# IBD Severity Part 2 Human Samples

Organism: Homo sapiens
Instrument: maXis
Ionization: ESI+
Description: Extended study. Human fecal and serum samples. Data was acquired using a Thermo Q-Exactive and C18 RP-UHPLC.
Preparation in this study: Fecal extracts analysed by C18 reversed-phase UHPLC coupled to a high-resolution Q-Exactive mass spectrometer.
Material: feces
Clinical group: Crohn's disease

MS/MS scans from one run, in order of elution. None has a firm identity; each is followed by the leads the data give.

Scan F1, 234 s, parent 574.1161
{84.0812, 9} "C5H10N+"
{110.0712, 7}
{120.0833, 10}
{180.1008, 64} "C10H14NO2+"
{201.1239, 9}
{328.1459, 6}
{419.1228, 7}
{448.2029, 8}
{520.0761, 29} "C27H19ClNO8+ loss of 3 H2O"
{521.0786, 9}
{538.0892, 100} "C27H21ClNO9+ loss of 2 H2O"
{539.0935, 29}
{556.0989, 66} "C27H23ClNO10+ loss of H2O"
{557.1005, 23}
{558.1094, 7}
{571.2532, 8}
{572.3044, 8}
{574.1124, 19} "C27H25ClNO11+ (precursor)"
Interpretation: Tentative composition C27H25ClNO11+. (p = 0.52)

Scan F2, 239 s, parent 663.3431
{72.0789, 10}
{110.0753, 7}
{120.0827, 6}
{126.0887, 6} "C5H13NNaO+"
{142.9365, 7}
{166.0843, 10}
{180.1026, 13}
{202.0858, 5} "C12H12NO2+"
{229.1294, 5} "C12H18N2NaO+"
{303.1680, 7} "C17H23N2O3+"
{305.1609, 6} "C18H22N2NaO+"
{327.1681, 8} "C19H23N2O3+"
{331.1655, 6} "C21H24NaO2+"
{343.1609, 100} "C17H24N2NaO4+"
{344.1660, 19}
{352.1503, 5} "C19H23NNaO4+"
{365.1404, 6} "C14H22N4NaO6+"
{622.0291, 7}
Interpretation: Likely formula C17H24N2O4 ([2M+Na]+, ion C34H48N4NaO8+). This ion alone may not settle the call. (p = 0.82)

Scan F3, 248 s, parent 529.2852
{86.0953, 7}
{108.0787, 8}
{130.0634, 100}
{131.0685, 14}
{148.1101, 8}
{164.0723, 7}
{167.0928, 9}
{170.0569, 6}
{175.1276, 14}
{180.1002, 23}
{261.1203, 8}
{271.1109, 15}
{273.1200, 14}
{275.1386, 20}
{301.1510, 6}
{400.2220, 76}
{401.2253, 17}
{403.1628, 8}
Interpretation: Low-mass fragments fit 86.0953 C5H12N+.

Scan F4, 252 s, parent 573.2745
{89.0585, 4}
{130.0645, 73} "C9H8N+"
{131.0676, 12}
{142.9376, 5}
{180.1008, 8} "C10H14NO2+"
{301.1147, 5}
{319.1289, 19} "C19H17N3O2+•"
{320.1363, 5} "C19H18N3O2+"
{384.1928, 7} "C26H26NO2+"
{408.1864, 6}
{426.2042, 32} "C28H28NO3+"
{427.2046, 4}
{434.1324, 10} "C23H20N3O6+"
{444.2126, 100}
{445.2184, 33}
{446.2104, 5} "C31H28NO2+"
Interpretation: Tentative composition C32H37N4O6+. (p = 0.61)

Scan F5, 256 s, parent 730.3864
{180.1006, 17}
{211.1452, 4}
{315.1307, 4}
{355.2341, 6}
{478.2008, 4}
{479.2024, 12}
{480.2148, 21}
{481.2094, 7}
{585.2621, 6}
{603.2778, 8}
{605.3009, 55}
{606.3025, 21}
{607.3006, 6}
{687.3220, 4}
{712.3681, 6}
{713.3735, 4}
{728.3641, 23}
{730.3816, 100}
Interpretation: Precursor loses H2O to 712.3681.

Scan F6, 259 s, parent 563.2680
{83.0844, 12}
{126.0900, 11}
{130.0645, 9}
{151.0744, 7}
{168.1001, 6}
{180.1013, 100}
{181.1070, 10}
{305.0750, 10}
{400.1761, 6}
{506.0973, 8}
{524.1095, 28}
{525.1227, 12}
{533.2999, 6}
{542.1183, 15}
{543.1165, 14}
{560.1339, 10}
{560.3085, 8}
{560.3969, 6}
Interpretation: Low-mass fragments fit 130.0645 C9H8N+, 83.0844 C6H11+.

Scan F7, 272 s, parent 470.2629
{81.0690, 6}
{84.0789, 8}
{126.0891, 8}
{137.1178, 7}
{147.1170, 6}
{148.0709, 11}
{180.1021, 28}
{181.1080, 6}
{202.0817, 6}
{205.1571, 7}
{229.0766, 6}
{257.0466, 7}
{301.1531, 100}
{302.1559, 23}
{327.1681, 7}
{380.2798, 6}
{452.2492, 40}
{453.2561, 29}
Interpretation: Low-mass fragments fit 81.0690 C6H9+.

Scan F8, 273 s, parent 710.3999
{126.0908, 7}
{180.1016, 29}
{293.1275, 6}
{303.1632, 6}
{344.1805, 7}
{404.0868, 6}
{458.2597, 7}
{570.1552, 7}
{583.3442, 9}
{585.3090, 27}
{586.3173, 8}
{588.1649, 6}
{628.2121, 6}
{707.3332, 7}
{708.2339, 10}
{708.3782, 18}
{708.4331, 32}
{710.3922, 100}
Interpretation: Low-mass fragments fit 126.0908 C7H12NO+.

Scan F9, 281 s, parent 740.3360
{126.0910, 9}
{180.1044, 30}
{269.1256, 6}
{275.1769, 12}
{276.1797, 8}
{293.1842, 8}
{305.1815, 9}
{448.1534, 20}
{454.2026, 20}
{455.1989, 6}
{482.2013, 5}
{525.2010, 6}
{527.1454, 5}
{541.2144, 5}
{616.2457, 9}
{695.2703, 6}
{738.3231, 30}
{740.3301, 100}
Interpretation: Precursor loses C2H7N to 695.2703. Low-mass fragments fit 126.0910 C7H12NO+.

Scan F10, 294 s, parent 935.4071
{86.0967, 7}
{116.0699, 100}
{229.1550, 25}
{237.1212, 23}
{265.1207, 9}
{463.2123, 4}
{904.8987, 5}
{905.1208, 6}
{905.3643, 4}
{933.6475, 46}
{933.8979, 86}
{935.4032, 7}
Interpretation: Low-mass fragments fit 116.0699 C5H10NO2+, 86.0967 C5H12N+.

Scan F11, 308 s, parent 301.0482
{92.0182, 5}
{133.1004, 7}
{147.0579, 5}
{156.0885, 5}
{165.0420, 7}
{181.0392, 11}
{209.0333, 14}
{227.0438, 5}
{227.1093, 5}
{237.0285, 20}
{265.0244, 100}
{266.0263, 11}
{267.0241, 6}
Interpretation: Precursor loses 2 H2O to 265.0244, CH2O2 + H2O to 237.0285. Low-mass fragments fit 133.1004 C10H13+.

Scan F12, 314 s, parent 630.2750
{145.0998, 6} "C11H13+"
{166.0501, 5}
{180.1016, 6} "C10H14NO2+"
{207.0798, 6}
{338.1062, 6}
{363.0609, 5}
{381.1516, 6}
{510.4473, 6}
{514.2997, 22}
{515.2901, 10}
{532.3017, 100} "C31H43NNaO5+ loss of H2O4S"
{533.3047, 26}
{534.2993, 9}
{550.3191, 7}
Interpretation: Likely formula C31H45NO9S ([M+Na]+, ion C31H45NNaO9S+). This ion alone may not settle the call. (p = 0.87)

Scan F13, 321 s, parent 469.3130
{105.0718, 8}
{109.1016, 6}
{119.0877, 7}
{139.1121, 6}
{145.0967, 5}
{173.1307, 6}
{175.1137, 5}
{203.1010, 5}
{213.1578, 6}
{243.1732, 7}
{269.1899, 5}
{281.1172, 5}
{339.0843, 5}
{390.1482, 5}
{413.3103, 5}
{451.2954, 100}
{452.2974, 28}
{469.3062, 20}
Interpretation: Precursor loses H2O to 451.2954. Low-mass fragments fit 173.1307 C13H17+. Candidate ion formulas, none certain: C25H45N2O4S+ (score 0.11, explains 58%).

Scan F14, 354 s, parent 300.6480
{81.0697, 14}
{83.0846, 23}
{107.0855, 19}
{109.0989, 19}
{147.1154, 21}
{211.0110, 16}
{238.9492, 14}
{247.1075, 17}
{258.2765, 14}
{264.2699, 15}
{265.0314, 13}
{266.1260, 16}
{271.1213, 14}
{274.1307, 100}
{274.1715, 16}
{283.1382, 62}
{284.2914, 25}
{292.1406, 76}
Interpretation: Low-mass fragments fit 83.0846 C6H11+, 81.0697 C6H9+.

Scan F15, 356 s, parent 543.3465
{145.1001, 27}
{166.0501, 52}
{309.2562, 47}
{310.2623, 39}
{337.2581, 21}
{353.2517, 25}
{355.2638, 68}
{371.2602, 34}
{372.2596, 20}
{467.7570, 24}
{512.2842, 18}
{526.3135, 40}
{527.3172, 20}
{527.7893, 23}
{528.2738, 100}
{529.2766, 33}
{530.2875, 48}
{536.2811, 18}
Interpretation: Precursor loses NH3 to 526.3135. Low-mass fragments fit 145.1001 C11H13+.
